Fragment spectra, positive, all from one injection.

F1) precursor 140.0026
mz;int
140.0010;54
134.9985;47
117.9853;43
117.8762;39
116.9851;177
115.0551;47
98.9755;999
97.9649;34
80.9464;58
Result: Reads as inorganic or metal-containing ion. Estimated probability 0.80. It comes off at 170 s.

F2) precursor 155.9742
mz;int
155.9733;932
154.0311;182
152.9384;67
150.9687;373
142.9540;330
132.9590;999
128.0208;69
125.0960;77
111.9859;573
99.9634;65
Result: Reads as inorganic or metal-containing ion. Estimated probability 0.80. It comes off at 187 s.

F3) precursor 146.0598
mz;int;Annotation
146.0601;999;C9H8NO+ (precursor)
144.0782;15;
134.9979;16;
119.0684;59;
118.0647;571;C8H8N+ (loss of CO)
117.0564;57;
116.9860;13;
98.9752;70;
91.0548;15;
84.9600;20;
Result: Best ion formula, uncertain: C9H8NO+. A better scan would help confirm this. Estimated probability 0.84. It comes off at 161 s.

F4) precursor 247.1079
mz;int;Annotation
247.1071;999;C13H15N2O3+ (precursor)
222.9953;57;
201.1029;427;C12H13N2O+ (loss of CH2O2)
160.0830;49;
159.0609;52;
158.0598;397;C10H8NO+ (loss of C3H7NO2)
130.0641;127;
129.1042;47;
98.9736;70;
84.0814;65;C5H10N+
Result: Ion C13H15N2O3+, likely [M+H]+ of C13H14N2O3; structure open. Estimated probability 0.82. It comes off at 193 s.

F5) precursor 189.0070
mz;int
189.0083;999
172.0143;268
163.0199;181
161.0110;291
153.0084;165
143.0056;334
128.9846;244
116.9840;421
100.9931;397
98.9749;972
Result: Precursor loses CO to 161.0110, C2H4O2 to 128.9846. Formula: undetermined. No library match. It comes off at 115 s.

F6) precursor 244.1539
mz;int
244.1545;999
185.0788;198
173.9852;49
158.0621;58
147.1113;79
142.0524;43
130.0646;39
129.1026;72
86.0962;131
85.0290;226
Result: Best ion formula, uncertain: C12H22NO4+. It comes off at 192 s.

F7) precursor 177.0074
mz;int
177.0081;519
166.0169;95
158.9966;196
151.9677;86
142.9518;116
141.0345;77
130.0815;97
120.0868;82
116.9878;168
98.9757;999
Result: Reads as inorganic or metal-containing ion. A better scan would help confirm this. Estimated probability 0.78. It comes off at 154 s.

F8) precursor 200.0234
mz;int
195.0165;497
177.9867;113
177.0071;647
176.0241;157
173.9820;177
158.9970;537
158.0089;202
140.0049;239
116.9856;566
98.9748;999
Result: Reads as calcium adduct ion (CaC6H10NO4+). Estimated probability 0.97. It comes off at 138 s.

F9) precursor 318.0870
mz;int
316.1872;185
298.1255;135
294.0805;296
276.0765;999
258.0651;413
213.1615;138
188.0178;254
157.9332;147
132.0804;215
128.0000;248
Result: Precursor loses C2H2O to 276.0765, C2H4O2 to 258.0651. By mass alone: 132.0804 C9H10N+. Formula: undetermined. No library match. It comes off at 165 s.

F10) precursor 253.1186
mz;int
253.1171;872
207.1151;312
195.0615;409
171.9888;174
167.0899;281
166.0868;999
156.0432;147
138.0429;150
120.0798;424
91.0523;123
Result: Ion C12H17N2O4+, likely [M+H]+ of C12H16N2O4; structure open. It comes off at 135 s.

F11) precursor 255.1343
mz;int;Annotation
255.1378;93;
238.1267;107;
237.1228;819;C12H17N2O3+ (loss of H2O)
219.1139;204;C12H15N2O2+ (loss of 2 H2O)
176.1266;104;
176.1129;78;
175.1233;999;C11H15N2+ (loss of CH4O4)
149.1174;56;
148.1114;494;C10H14N+
84.0795;61;
Result: Tentatively pyrraline, NC(CCCCn1c(C=O)ccc1CO)C(=O)O or a related isomer (C12H18N2O4, [M+H]+). Likely class: Carboxylic acids and derivatives. Estimated probability 0.64. It comes off at 188 s.
Ranked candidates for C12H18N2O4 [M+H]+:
- pyrraline, NC(CCCCn1c(C=O)ccc1CO)C(=O)O, p=48%
- NCCCCC(C(=O)O)n1c(C=O)ccc1CO (in silico), p=3%
- none of these, p=49%

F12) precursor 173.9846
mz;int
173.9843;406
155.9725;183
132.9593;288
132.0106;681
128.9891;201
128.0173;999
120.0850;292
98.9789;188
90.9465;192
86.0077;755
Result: Formula: undetermined. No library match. It comes off at 177 s.

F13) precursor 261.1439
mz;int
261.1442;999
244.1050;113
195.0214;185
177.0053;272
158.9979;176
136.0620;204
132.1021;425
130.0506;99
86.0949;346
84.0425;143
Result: Ion formula C11H21N2O5+; adduct and structure open. A better scan would help confirm this. It comes off at 181 s.

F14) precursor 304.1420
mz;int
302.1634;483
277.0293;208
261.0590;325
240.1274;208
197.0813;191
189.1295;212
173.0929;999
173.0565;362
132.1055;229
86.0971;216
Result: By mass alone: 86.0971 C5H12N+. Formula: undetermined. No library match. It comes off at 173 s.

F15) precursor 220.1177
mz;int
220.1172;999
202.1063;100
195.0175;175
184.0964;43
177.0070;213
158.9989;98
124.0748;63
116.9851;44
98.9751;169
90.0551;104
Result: Ion formula C9H18NO5+; adduct and structure open. It comes off at 126 s.

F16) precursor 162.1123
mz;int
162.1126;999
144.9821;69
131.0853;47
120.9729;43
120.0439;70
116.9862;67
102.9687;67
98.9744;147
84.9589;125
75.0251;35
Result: Best ion formula, uncertain: C7H16NO3+. A better scan would help confirm this. It comes off at 144 s.

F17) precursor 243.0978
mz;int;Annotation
243.1006;232;C10H15N2O5+ (precursor)
199.9782;52;
197.0022;65;
181.0978;92;C9H13N2O2+ (loss of CH2O3)
173.9845;49;
127.0496;999;C5H7N2O2+
117.0547;324;C5H9O3+
112.0294;54;
99.0422;146;
83.0890;54;
Result: Ion C10H15N2O5+, likely [M+H]+ of C10H14N2O5; structure open. Estimated probability 0.90. It comes off at 127 s.
Ranked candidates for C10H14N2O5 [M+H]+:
- Thymidine, Cc1cn(C2CC(O)C(CO)O2)c(=O)[nH]c1=O, p=26%
- Cc1cn(C2OCC(O)C2CO)c(=O)nc1O, p=5%
- Cc1cn(C2OCC(CO)C2O)c(=O)[nH]c1=O, p=3%
- Cc1cn(C2COC(CO)C2O)c(=O)[nH]c1=O, p=3%
- none of these, p=63%

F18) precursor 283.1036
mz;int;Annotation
281.1478;108;
231.1370;47;
220.1152;89;
202.1077;79;
152.0645;80;
151.0615;999;C6H7N4O+
137.0462;103;C5H5N4O+
136.0778;141;
120.0860;56;
110.0960;58;C7H12N+
Result: Ion C11H15N4O5+, likely [M+H]+ of C11H14N4O5; structure open. Estimated probability 0.80. It comes off at 148 s.

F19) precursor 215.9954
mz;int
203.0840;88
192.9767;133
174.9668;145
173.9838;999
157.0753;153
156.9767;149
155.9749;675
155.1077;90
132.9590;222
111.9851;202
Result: Reads as inorganic or metal-containing ion. A better scan would help confirm this. Estimated probability 0.78. It comes off at 137 s.

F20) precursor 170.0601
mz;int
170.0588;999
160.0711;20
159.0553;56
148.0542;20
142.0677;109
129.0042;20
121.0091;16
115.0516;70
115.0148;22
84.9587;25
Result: Best ion formula, uncertain: C11H8NO+. It comes off at 162 s.

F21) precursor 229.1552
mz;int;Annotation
229.1554;504;C11H21N2O3+ (precursor)
207.0194;273;
192.0755;116;
185.0745;101;
179.1243;101;
173.0797;314;
144.1029;187;C7H14NO2+ (loss of C4H7NO)
117.0576;119;C8H7N+•
86.0941;148;
85.0287;999;C4H5O2+
Result: Ion C11H21N2O3+, likely [M+H]+ of C11H20N2O3; structure open. Likely class: Carboxylic acids and derivatives. A better scan would help confirm this. Estimated probability 0.93. It comes off at 116 s.
Ranked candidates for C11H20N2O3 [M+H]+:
- H-Ile-Pro-OH, CCC(C)C(N)C(=O)N1CCCC1C(=O)O, p=26%
- Leucylproline, CC(C)CC(N)C(=O)N1CCCC1C(=O)O, p=15%
- none of these, p=59%

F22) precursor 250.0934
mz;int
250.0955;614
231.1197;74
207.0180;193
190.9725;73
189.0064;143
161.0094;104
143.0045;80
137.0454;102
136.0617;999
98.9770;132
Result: Formula: undetermined. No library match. It comes off at 136 s.

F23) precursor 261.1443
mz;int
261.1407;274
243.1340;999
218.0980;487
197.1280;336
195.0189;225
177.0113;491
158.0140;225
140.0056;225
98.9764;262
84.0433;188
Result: Ion formula C11H21N2O5+; adduct and structure open. A better scan would help confirm this. Some main peaks are unassigned, so the spectrum may be mixed. It comes off at 113 s.

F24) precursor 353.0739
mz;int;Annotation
353.0787;121;C11H18N2O9P+ (precursor)
279.0462;36;
241.0424;56;
227.0650;168;
225.0372;48;
223.0327;33;
130.0483;40;
122.0094;44;C2H4NO5+
98.0318;80;
97.0289;999;C5H5O2+
Result: Tentatively nicotinate mononucleotide, O=C([O-])c1ccc[n+](C2OC(COP(=O)(O)O)C(O)C2O)c1 or a related isomer (C11H14NO9P, [M+NH4]+). A better scan would help confirm this. Estimated probability 0.58. It comes off at 129 s.
Ranked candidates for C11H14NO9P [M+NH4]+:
- nicotinate mononucleotide, O=C([O-])c1ccc[n+](C2OC(COP(=O)(O)O)C(O)C2O)c1, p=31%
- none of these, p=69%

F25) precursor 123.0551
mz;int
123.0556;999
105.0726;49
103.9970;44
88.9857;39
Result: Best ion formula, uncertain: C6H7N2O+. It comes off at 153 s.

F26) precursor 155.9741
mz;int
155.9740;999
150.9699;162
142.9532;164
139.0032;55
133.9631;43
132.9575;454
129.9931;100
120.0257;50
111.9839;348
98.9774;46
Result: Reads as inorganic or metal-containing ion. Estimated probability 0.80. It comes off at 113 s.

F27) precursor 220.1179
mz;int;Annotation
220.1181;999;C9H18NO5+ (precursor)
202.1069;201;C9H16NO4+ (loss of H2O)
184.0971;75;C9H14NO3+ (loss of 2 H2O)
177.0081;44;
158.9951;33;
142.0856;42;C7H12NO2+ (loss of C2H6O3)
124.0766;44;C7H10NO+ (loss of C2H8O4)
116.0342;50;C4H6NO3+ (*C(=O)NCCC(=O)O)
98.9751;113;
90.0549;245;C3H8NO2+
Result: Likely pantothenic acid, CC(C)(CO)C(O)C(=O)NCCC(=O)O (C9H17NO5, [M+H]+). Likely class: Organooxygen compounds. Estimated probability 0.88. It comes off at 161 s.
Ranked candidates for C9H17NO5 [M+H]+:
- pantothenic acid, CC(C)(CO)C(O)C(=O)NCCC(=O)O, p=88%
- none of these, p=12%

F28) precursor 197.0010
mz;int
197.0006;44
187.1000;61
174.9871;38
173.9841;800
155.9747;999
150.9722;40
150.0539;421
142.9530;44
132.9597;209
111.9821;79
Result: Reads as inorganic or metal-containing ion. Estimated probability 0.80. It comes off at 176 s.

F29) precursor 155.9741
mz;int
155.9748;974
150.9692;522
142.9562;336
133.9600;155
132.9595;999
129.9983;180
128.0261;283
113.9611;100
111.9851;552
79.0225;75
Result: Reads as inorganic or metal-containing ion. Estimated probability 0.80. It comes off at 146 s.

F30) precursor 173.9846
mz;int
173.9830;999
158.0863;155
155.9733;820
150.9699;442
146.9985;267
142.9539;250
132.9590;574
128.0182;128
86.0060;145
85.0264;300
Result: Reads as inorganic or metal-containing ion. A better scan would help confirm this. Estimated probability 0.78. It comes off at 111 s.

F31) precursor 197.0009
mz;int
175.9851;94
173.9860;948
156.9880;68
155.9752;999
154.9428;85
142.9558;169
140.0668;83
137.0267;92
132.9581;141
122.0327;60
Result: Reads as inorganic or metal-containing ion. Estimated probability 0.80. It comes off at 124 s.

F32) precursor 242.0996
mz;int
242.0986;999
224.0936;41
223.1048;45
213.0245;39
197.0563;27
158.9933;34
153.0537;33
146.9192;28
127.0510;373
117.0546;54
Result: By mass alone: 117.0546 C5H9O3+. Formula: undetermined. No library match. It comes off at 130 s.

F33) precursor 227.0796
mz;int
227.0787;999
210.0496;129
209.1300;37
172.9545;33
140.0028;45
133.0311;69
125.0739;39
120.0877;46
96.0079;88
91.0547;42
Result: Best ion formula, uncertain: C11H12N2NaO2+. It comes off at 158 s.

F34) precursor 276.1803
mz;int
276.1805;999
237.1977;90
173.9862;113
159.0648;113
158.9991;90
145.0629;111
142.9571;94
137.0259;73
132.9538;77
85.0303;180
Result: Best ion formula, uncertain: C13H26NO5+. This spectrum alone may not be enough to confirm it. It comes off at 150 s.

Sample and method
Instrument: maXis
Study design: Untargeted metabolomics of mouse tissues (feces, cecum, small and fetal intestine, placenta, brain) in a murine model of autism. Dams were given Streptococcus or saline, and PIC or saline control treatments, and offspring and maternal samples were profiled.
Run type: pooled QC
Project: CalTech murine model autism study
MassIVE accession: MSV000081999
